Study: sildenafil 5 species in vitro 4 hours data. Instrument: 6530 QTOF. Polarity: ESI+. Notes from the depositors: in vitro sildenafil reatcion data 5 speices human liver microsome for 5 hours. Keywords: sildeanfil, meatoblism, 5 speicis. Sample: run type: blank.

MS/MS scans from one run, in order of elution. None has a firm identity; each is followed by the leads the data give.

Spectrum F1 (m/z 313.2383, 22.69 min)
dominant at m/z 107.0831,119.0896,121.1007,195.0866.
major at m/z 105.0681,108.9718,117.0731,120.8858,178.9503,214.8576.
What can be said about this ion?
Ion formula probably C18H33O4+. A better scan would help confirm this. Some main peaks are unassigned, so the spectrum may be mixed.

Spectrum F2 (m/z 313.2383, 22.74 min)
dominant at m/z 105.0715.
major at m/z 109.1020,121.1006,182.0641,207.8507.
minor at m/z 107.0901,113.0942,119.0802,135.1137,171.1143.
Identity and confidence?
Ion formula probably C18H33O4+. Some main peaks are unassigned, so the spectrum may be mixed.

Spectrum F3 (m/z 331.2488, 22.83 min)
dominant at m/z 105.0693 [C8H9+],107.0861 [C8H11+].
major at m/z 109.1023 [C8H13+],119.0883,121.1010 [C9H13+].
minor at m/z 106.0740,108.0870,117.0710 [C9H9+],131.0853 [C10H11+],145.0992.
Which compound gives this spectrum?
Ion formula probably C18H35O5+. This ion alone may not settle the call. Estimated probability 0.52.

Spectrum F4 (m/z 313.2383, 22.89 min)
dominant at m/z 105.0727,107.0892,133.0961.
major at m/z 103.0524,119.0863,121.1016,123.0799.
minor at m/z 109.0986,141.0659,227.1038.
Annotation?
Ion formula probably C18H33O4+. A better scan would help confirm this. Some main peaks are unassigned, so the spectrum may be mixed.

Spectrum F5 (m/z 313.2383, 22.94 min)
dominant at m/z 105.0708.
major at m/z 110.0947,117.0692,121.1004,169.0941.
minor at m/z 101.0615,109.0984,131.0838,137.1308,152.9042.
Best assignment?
Ion formula probably C18H33O4+. A better scan would help confirm this. Some main peaks are unassigned, so the spectrum may be mixed.

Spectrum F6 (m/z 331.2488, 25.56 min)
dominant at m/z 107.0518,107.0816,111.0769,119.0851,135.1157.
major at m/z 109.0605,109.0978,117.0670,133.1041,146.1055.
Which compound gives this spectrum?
Ion formula probably C18H35O5+. A better scan would help confirm this. Some main peaks are unassigned, so the spectrum may be mixed.

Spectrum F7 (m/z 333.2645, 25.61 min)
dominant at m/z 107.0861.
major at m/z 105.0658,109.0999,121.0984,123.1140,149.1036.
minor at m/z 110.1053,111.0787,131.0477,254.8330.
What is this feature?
Ion formula probably C18H37O5+. Some main peaks are unassigned, so the spectrum may be mixed.

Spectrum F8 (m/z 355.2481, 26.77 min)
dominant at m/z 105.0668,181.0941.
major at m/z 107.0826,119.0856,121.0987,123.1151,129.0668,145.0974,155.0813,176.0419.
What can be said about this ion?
Ion formula probably C20H35O5+. A better scan would help confirm this. Some main peaks are unassigned, so the spectrum may be mixed.

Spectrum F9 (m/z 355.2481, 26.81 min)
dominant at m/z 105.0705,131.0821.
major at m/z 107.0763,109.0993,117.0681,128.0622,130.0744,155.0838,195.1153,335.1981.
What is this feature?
Ion formula probably C20H35O5+. Some main peaks are unassigned, so the spectrum may be mixed.

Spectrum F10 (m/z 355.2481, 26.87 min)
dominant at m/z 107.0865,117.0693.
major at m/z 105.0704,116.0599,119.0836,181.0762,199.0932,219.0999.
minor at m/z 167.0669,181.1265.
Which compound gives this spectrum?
Ion formula probably C20H35O5+. Some main peaks are unassigned, so the spectrum may be mixed.

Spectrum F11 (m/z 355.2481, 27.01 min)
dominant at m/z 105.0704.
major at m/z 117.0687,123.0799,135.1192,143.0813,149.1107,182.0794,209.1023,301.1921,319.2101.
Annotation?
Ion formula probably C20H35O5+. Some main peaks are unassigned, so the spectrum may be mixed.

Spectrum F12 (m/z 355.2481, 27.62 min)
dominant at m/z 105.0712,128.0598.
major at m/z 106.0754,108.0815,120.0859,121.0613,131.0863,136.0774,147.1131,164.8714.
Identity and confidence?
Ion formula probably C20H35O5+. Some main peaks are unassigned, so the spectrum may be mixed.

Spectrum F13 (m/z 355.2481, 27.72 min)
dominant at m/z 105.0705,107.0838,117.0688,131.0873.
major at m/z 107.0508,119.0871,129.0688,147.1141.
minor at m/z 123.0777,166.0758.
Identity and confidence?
The ion is C20H35O5+. Some main peaks are unassigned, so the spectrum may be mixed.

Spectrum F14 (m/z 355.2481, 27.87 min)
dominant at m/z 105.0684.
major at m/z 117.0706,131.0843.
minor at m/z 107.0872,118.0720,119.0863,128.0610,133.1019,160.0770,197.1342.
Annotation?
The ion is C20H35O5+.

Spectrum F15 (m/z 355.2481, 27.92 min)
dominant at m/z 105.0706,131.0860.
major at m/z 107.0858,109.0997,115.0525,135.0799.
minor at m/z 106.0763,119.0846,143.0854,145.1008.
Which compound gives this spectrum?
The ion is C20H35O5+.
